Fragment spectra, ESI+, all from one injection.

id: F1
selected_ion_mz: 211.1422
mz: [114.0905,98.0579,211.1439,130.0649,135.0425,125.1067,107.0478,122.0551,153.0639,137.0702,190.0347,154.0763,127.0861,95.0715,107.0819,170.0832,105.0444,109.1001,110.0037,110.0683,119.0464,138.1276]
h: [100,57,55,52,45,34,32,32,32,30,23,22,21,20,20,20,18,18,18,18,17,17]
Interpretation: By mass alone: 138.1276 C9H16N+, 125.1067 C7H13N2+. Ranked ion formulas (unconfirmed): C11H19N2O2+ (score 0.24, explains 68%). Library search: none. Retention 394 s.

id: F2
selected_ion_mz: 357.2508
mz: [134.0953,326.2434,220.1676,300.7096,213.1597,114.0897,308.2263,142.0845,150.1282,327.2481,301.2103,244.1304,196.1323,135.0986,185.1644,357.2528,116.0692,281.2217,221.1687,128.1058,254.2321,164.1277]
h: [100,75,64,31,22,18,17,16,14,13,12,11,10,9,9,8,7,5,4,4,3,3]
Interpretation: By mass alone: 116.0692 C5H10NO2+. Ranked ion formulas (unconfirmed): C22H33N2O2+ (score 0.30, explains 73%). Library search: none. Retention 410 s.

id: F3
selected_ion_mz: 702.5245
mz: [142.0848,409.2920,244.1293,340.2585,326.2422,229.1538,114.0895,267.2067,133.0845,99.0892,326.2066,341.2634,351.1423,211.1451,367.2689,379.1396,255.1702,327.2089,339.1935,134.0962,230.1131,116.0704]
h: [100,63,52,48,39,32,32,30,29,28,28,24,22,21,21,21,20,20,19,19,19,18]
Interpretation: By mass alone: 116.0704 C5H10NO2+, 99.0892 C5H11N2+. No formula scored well. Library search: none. Retention 424 s.

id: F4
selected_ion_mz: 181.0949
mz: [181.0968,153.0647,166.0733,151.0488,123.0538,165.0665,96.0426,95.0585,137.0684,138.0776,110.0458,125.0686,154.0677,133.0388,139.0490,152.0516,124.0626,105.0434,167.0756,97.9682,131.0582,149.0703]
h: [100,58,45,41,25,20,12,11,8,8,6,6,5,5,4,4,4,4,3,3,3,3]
assignment: ["C9H13N2O2+ (precursor)","C7H9N2O2+ (C2H4 lost)",null,"C7H7N2O2+ (C2H6 lost)","C6H7N2O+ (C3H6O lost)",null,"C5H6NO+ (C4H7NO lost)","C5H7N2+ (C4H6O2 lost)","C7H9N2O+ (C2H4O lost)",null,null,"C6H9N2O+ (C3H4O lost)",null,"C7H5N2O+ (C2H8O lost)","C6H7N2O2+ (C3H6 lost)",null,null,"C6H5N2+ (C3H8O2 lost)",null,null,"C8H7N2+ (CH6O2 lost)","C8H9N2O+ (CH4O lost)"]
Interpretation: Tentative composition C9H13N2O2+. This spectrum alone may not be enough to confirm it. Estimated probability 0.53. Retention 415 s.

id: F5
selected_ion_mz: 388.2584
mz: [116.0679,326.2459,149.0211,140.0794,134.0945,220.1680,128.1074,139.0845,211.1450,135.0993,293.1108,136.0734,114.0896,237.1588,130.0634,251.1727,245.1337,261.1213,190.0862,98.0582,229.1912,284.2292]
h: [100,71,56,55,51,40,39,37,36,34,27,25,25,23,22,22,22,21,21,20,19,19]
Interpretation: By mass alone: 135.0993 C6H15O3+, 128.1074 C7H14NO+, 116.0679 C5H10NO2+. Ranked ion formulas (unconfirmed): C22H34N3O3+ (score 0.26, explains 92%). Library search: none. Retention 395 s.

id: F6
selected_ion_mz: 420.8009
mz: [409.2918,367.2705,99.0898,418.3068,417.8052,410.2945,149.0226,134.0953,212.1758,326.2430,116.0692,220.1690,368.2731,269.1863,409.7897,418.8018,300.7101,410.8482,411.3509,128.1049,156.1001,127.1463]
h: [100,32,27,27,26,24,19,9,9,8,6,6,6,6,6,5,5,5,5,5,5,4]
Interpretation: By mass alone: 116.0692 C5H10NO2+, 99.0898 C5H11N2+. No formula scored well. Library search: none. Retention 407 s.

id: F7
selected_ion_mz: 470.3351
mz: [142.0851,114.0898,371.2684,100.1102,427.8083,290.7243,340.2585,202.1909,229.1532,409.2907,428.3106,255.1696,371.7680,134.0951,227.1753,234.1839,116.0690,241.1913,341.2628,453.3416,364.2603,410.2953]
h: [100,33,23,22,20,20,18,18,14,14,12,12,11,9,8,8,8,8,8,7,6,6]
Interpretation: By mass alone: 116.0690 C5H10NO2+, 100.1102 C6H14N+. No formula scored well. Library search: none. Retention 425 s.

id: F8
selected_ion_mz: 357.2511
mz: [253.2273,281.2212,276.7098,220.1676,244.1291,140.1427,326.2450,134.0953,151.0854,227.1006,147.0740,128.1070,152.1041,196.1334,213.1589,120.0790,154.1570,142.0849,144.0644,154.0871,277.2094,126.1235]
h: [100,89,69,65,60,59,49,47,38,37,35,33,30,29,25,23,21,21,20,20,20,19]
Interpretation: By mass alone: 154.1570 C10H20N+, 140.1427 C9H18N+. No formula scored well. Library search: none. Retention 390 s.

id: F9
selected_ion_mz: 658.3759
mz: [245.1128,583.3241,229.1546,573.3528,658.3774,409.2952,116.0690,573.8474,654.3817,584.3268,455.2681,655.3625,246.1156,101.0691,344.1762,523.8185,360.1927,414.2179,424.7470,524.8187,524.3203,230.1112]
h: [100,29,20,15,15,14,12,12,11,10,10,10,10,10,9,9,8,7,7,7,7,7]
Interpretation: By mass alone: 116.0690 C5H10NO2+, 101.0691 C4H9N2O+. No formula scored well. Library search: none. Retention 404 s.

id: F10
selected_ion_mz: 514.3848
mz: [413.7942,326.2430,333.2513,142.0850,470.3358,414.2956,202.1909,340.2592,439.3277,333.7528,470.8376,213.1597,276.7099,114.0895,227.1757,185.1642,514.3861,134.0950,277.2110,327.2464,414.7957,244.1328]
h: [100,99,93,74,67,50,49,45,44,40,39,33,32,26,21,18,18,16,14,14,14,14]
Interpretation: No formula scored well. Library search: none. Retention 419 s.

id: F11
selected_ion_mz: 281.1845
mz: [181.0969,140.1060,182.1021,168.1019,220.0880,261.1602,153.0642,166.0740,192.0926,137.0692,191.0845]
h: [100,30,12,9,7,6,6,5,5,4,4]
assignment: ["C9H13N2O2+","C8H14NO+",null,"C9H14NO2+",null,null,"C7H9N2O2+",null,null,null,null]
Interpretation: Tentative composition C15H25N2O3+. Estimated probability 0.51. Retention 419 s.

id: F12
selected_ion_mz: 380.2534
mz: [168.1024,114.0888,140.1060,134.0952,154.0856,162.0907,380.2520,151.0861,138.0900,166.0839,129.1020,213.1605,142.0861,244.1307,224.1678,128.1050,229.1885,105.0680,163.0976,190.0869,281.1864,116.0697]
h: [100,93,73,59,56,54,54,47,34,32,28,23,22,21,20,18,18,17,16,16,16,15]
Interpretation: By mass alone: 116.0697 C5H10NO2+. No formula scored well. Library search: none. Retention 416 s.

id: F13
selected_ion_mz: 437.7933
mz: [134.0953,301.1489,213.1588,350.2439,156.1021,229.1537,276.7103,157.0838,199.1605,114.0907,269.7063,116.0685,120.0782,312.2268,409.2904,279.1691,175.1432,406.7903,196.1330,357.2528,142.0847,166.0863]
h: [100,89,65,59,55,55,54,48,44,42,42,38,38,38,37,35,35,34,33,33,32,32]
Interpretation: By mass alone: 156.1021 C8H14NO2+, 116.0685 C5H10NO2+. No formula scored well. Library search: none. Retention 417 s.

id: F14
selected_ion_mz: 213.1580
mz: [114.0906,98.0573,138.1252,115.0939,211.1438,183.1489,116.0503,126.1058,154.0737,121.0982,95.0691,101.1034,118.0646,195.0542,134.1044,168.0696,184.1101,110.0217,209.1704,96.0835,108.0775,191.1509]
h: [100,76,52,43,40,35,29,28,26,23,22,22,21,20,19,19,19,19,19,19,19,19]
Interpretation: Precursor loses C2H5NO2 to 138.1252. Ranked ion formulas (unconfirmed): C11H21N2O2+ (score 0.36, explains 56%). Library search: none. Retention 397 s.

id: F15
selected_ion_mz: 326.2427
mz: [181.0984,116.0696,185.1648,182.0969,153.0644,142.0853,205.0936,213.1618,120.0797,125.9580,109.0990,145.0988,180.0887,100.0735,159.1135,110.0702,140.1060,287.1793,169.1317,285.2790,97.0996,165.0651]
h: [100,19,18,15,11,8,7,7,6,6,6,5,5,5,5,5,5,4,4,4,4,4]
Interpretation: By mass alone: 116.0696 C5H10NO2+. Ranked ion formulas (unconfirmed): C15H37NO4P+ (score 0.16, explains 68%); C17H32N3O3+ (score 0.08, explains 62%). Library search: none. Retention 411 s.

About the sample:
Species: Xenorhabdus
MS platform: impact
Preparation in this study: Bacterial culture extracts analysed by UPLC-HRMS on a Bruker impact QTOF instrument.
Study: Xenorhabdus Photorhabdus GoetheUni
Accession: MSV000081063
